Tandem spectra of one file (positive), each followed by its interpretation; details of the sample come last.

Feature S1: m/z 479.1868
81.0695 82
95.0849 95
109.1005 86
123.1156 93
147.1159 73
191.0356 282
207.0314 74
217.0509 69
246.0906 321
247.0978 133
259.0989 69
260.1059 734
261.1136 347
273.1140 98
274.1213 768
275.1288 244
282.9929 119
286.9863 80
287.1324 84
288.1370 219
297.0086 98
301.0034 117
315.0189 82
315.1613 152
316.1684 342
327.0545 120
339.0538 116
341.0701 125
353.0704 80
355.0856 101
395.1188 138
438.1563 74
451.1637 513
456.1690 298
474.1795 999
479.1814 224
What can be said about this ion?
By mass alone: 147.1159 C11H15+, 109.1005 C8H13+, 95.0849 C7H11+, 81.0695 C6H9+. No confident formula. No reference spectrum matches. tR 669 s.

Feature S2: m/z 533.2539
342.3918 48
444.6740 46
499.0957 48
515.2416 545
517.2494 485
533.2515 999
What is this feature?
C33H33N4O3+; most likely C33H32N4O3 as [M+H]+. No structure assigned. Class: Tetrapyrroles and derivatives. A better scan would help confirm this. (p = 0.75). tR 649 s.
Peaks: 515.2416 = C33H31N4O2+ (H2O lost); 533.2515 = C33H33N4O3+ (precursor)

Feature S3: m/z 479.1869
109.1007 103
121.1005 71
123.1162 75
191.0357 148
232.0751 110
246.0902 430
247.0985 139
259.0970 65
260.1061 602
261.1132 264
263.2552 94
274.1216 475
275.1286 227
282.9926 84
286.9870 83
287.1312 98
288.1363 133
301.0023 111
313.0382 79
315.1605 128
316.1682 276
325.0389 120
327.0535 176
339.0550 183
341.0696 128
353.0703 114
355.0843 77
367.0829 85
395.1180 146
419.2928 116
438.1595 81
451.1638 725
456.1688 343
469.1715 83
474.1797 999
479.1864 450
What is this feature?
By mass alone: 123.1162 C9H15+, 121.1005 C9H13+, 109.1007 C8H13+. No confident formula. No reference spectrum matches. tR 679 s.

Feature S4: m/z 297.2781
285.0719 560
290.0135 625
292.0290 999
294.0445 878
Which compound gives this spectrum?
The ion is C19H37O2+. A better scan would help confirm this. tR 637 s.

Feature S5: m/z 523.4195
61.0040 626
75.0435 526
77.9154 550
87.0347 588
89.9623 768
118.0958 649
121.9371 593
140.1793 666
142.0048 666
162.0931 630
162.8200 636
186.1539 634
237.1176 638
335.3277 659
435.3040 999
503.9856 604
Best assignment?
Best ion formula, uncertain: C28H59O8+. A better scan would help confirm this. tR 632 s.

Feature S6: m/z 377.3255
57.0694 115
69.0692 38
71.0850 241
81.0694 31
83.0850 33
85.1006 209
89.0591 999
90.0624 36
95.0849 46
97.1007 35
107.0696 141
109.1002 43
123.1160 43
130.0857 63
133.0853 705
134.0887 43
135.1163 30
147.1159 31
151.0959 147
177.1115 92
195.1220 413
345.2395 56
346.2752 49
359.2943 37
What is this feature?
[M+H]+ of C21H44O5; a weak lead is 2-[2-[2-(2-tridecoxyethoxy)ethoxy]ethoxy]ethanol, CCCCCCCCCCCCCOCCOCCOCCOCCO or something close to it. (p = 0.57). tR 627 s.
Structure candidates for C21H44O5 [M+H]+, most likely first: 57% 2-[2-[2-(2-tridecoxyethoxy)ethoxy]ethoxy]ethanol, CCCCCCCCCCCCCOCCOCCOCCOCCO; 43% none of these
Peaks: 57.0694 = C4H9+; 71.0850 = C5H11+; 85.1006 = C6H13+; 95.0849 = C7H11+; 107.0696 = C4H11O3+; 109.1002 = C8H13+; 123.1160 = C9H15+; 151.0959 = C6H15O4+; 195.1220 = C8H19O5+

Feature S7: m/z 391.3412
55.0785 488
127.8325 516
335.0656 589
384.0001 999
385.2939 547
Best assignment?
The ion is C22H47O5+. A better scan would help confirm this. tR 641 s.

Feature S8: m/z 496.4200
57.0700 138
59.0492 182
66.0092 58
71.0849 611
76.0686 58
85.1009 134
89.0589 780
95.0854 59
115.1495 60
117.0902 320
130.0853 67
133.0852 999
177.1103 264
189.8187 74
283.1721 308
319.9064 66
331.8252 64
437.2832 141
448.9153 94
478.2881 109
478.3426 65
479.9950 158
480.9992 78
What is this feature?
[M+NH4]+ of C26H54O7; a weak lead is 3,6,9,12,15,18-Hexaoxadotriacontan-1-ol, CCCCCCCCCCCCCCOCCOCCOCCOCCOCCOCCO or something close to it. (p = 0.51). tR 636 s.
Structure candidates for C26H54O7 [M+NH4]+, most likely first: 34% 3,6,9,12,15,18-Hexaoxadotriacontan-1-ol, CCCCCCCCCCCCCCOCCOCCOCCOCCOCCOCCO; 3% CCCCCCCCCCCCCOCC(C)OCCOCCOCCOCCOCCO (in silico); 3% CCCCCCCCCCCCC(C)OCCOCCOCCOCCOCCOCCO (in silico); 60% none of these
Peaks: 57.0700 = C4H9+; 59.0492 = C3H7O+; 71.0849 = C5H11+; 85.1009 = C6H13+; 95.0854 = C7H11+; 117.0902 = C6H13O2+

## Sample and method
Source given for the study: environmental samples
MS platform: LTQ Orbitrap Elite
Setting: surf zone
Latitude and longitude as deposited: 32.63 N, 117.14 W
Material: seawater or river water
Extract: PPL solid-phase extraction
Method: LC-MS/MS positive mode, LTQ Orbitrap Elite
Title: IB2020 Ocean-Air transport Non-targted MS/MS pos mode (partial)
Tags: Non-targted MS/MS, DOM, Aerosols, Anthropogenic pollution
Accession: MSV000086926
